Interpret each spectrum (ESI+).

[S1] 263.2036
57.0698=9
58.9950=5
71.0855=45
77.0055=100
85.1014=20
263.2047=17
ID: Small ions: 85.1014 C6H13+, 71.0855 C5H11+, 57.0698 C4H9+. Ranked ion formulas (unconfirmed): C14H31O2S+, score 0.30. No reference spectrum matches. It comes off at 22.0 min.

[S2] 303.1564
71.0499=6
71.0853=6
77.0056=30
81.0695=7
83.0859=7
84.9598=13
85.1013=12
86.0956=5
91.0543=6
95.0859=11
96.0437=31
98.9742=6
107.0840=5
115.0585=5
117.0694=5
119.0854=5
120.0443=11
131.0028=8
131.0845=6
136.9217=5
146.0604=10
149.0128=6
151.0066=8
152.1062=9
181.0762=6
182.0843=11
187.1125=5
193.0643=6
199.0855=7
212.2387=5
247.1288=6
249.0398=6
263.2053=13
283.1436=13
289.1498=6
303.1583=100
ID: Small ions: 119.0854 C9H11+, 117.0694 C9H9+, 95.0859 C7H11+, 91.0543 C7H7+, 85.1013 C6H13+, 83.0859 C6H11+, 81.0695 C6H9+, 71.0853 C5H11+, 71.0499 C4H7O+. No formula scored well. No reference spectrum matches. It comes off at 22.2 min.

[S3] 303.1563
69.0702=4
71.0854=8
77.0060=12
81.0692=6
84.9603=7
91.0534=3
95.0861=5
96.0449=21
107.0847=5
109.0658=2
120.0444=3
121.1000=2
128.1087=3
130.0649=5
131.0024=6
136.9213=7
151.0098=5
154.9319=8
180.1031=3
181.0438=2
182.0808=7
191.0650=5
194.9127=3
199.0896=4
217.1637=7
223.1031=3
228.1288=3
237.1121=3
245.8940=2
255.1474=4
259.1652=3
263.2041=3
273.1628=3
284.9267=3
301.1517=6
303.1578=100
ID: Best ion formula, uncertain: C16H24NaO4+. A better scan would help confirm this. It comes off at 22.2 min.

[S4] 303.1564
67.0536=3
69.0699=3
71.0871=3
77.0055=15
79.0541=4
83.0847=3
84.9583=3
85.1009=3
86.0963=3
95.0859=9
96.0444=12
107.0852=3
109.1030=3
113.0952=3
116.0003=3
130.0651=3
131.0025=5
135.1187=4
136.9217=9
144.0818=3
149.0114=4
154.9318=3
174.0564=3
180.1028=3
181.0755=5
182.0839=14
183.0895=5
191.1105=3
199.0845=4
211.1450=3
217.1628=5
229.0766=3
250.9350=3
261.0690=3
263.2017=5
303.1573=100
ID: Small ions: 130.0651 C9H8N+, 107.0852 C8H11+, 95.0859 C7H11+, 86.0963 C5H12N+, 85.1009 C6H13+, 79.0541 C6H7+, 69.0699 C5H9+, 67.0536 C5H7+. No formula scored well. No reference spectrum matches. It comes off at 22.2 min.

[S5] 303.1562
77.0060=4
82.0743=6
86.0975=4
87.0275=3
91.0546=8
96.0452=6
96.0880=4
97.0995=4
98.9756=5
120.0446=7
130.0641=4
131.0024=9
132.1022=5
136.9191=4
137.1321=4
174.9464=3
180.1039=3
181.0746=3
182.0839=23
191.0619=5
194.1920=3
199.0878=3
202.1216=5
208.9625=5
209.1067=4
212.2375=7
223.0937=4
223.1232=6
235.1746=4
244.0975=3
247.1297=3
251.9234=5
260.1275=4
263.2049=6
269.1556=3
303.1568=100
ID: Small ions: 137.1321 C10H17+, 132.1022 C6H14NO2+, 96.0452 C5H6NO+, 91.0546 C7H7+. No formula scored well. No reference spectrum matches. It comes off at 22.2 min.

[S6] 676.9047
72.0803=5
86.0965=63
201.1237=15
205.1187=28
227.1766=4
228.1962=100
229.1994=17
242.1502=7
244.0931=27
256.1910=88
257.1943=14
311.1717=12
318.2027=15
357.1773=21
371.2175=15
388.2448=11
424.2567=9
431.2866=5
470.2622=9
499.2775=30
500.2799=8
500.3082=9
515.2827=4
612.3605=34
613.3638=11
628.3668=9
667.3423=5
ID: Small ions: 86.0965 C5H12N+, 72.0803 C4H10N+. No formula scored well. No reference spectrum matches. It comes off at 22.5 min.

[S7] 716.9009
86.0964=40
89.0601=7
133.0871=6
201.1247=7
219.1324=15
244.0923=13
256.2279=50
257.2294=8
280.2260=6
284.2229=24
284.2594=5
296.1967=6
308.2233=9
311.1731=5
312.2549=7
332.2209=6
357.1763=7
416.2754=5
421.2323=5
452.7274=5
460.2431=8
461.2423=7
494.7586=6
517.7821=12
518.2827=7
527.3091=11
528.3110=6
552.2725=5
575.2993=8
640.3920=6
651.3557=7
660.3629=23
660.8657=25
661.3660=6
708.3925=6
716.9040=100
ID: Small ions: 89.0601 C4H9O2+, 86.0964 C5H12N+. No formula scored well. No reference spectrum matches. It comes off at 22.6 min.

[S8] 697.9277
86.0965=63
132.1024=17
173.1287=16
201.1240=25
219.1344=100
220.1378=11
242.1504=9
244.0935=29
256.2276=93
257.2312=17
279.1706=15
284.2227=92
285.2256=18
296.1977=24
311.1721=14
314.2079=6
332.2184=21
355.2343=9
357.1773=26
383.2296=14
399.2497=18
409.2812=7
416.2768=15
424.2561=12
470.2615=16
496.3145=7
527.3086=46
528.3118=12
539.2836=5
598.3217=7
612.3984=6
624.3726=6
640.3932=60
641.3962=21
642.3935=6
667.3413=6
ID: Small ions: 132.1024 C6H14NO2+, 86.0965 C5H12N+. No formula scored well. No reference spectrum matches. It comes off at 22.6 min.

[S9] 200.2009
57.0699=4 (C4H9+)
67.0550=3 (C5H7+)
69.0696=5 (C5H9+)
71.0490=2 (C4H7O+)
71.0858=6 (C5H11+)
74.0598=15 (C3H8NO+)
81.0699=3 (C6H9+)
83.0857=5 (C6H11+)
84.9600=3
85.0657=2 (C5H9O+)
85.1020=2 (C6H13+)
88.0758=44 (C4H10NO+)
91.0544=2
95.0855=3 (C7H11+)
97.1022=3 (C7H13+)
100.0758=2 (C5H10NO+)
102.0915=28 (C5H12NO+ loss of C7H14)
116.1073=7 (C6H14NO+ loss of C6H12)
143.0852=2
157.1016=3
183.1156=3
200.2016=100 (C12H26NO+ (precursor))
ID: [M+H]+ of C12H25NO; probably Dodecanamide, CCCCCCCCCCCC(N)=O or a near isomer. Confidence 0.79. It comes off at 22.7 min.
Chance of each structure for C12H25NO [M+H]+: 79% Dodecanamide, CCCCCCCCCCCC(N)=O; 21% none of these

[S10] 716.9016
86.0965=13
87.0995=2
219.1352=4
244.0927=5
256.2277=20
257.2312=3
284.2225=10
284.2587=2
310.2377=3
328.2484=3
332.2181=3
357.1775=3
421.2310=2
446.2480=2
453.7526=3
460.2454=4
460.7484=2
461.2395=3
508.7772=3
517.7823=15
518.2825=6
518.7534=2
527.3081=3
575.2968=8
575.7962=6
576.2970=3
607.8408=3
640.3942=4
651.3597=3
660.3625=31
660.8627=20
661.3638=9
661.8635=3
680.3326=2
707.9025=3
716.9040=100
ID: Small ions: 86.0965 C5H12N+. No formula scored well. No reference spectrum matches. It comes off at 22.7 min.

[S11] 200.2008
57.0696=4 (C4H9+)
67.0547=2 (C5H7+)
69.0694=5 (C5H9+)
71.0488=4 (C4H7O+)
71.0856=8 (C5H11+)
74.0601=20 (C3H8NO+)
81.0699=3 (C6H9+)
83.0862=4 (C6H11+)
84.9601=2
85.1012=3 (C6H13+)
88.0758=50 (C4H10NO+)
89.0799=2
95.0859=3 (C7H11+)
100.0763=3 (C5H10NO+)
102.0915=34 (C5H12NO+ loss of C7H14)
116.1070=8 (C6H14NO+ loss of C6H12)
130.1231=2 (C7H16NO+ loss of C5H10)
157.1033=2
183.1177=2
200.2016=100 (C12H26NO+ (precursor))
ID: [M+H]+ of C12H25NO; probably Dodecanamide, CCCCCCCCCCCC(N)=O or a near isomer. Class: Fatty Acyls. Confidence 0.79. It comes off at 22.7 min.
Chance of each structure for C12H25NO [M+H]+: 79% Dodecanamide, CCCCCCCCCCCC(N)=O; 21% none of these

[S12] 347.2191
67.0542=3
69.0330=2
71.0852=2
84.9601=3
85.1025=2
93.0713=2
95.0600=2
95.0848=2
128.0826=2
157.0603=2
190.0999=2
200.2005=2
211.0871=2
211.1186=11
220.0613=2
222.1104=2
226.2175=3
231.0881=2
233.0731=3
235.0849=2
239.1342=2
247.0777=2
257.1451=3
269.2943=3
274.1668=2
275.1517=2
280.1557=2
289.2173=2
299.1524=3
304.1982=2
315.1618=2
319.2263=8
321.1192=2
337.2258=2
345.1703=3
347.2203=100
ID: The ion is C19H32NaO4+. Another ion of the same compound would help confirm this. It comes off at 22.7 min.

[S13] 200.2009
56.9649=3
57.0699=4 (C4H9+)
69.0694=3 (C5H9+)
71.0495=3 (C4H7O+)
71.0854=13 (C5H11+)
74.0601=10 (C3H8NO+)
74.9310=2
81.0699=4 (C6H9+)
83.0852=5 (C6H11+)
84.9605=3
85.1008=4 (C6H13+)
86.0607=2 (C4H8NO+)
88.0758=48 (C4H10NO+)
91.0540=2
102.0917=26 (C5H12NO+ loss of C7H14)
114.9719=2
116.1076=9 (C6H14NO+ loss of C6H12)
130.1246=3
131.0021=6
141.0706=2
145.1017=2
149.0138=2
157.1023=4
159.1138=2
183.1167=4
200.2015=100 (C12H26NO+ (precursor))
ID: [M+H]+ of C12H25NO; probably Dodecanamide, CCCCCCCCCCCC(N)=O or a near isomer. Confidence 0.77. It comes off at 22.8 min.
Chance of each structure for C12H25NO [M+H]+: 77% Dodecanamide, CCCCCCCCCCCC(N)=O; 23% none of these

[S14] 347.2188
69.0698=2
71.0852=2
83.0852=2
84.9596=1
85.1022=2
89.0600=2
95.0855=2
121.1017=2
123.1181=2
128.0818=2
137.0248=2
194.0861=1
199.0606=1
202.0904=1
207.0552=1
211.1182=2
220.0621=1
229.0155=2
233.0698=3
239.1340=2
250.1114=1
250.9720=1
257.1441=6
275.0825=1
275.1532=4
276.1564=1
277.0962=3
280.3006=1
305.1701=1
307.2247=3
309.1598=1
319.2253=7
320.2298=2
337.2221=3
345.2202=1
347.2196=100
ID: The ion is C19H32NaO4+. Another ion of the same compound would help confirm this. It comes off at 22.8 min.

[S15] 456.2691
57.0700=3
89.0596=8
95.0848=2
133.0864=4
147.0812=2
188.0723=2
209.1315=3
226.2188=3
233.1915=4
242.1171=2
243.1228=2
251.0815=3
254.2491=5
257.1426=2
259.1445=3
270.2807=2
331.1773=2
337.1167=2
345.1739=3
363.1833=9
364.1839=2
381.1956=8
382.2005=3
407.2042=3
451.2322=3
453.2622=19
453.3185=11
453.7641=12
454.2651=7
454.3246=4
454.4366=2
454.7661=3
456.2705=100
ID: Small ions: 133.0864 C6H13O3+, 89.0596 C4H9O2+, 57.0700 C4H9+. No formula scored well. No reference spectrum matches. It comes off at 22.8 min.

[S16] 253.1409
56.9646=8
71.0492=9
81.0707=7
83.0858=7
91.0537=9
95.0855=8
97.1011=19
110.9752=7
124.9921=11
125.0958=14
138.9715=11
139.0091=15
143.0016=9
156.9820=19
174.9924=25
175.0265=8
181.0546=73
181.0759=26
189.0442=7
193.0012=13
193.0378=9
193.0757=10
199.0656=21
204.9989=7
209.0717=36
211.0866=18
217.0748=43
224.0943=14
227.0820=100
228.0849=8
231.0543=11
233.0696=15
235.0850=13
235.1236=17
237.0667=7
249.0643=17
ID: Small ions: 97.1011 C7H13+, 95.0855 C7H11+, 83.0858 C6H11+, 81.0707 C6H9+, 71.0492 C4H7O+. No formula scored well. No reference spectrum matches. It comes off at 22.9 min.

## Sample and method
Organism: Pseudomonas fluorescens
Instrument: maXis
Preparation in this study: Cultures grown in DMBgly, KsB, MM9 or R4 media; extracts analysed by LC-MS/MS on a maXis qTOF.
Medium: DMBgly
Strain: Pf0-1 LK194 Gac+
Data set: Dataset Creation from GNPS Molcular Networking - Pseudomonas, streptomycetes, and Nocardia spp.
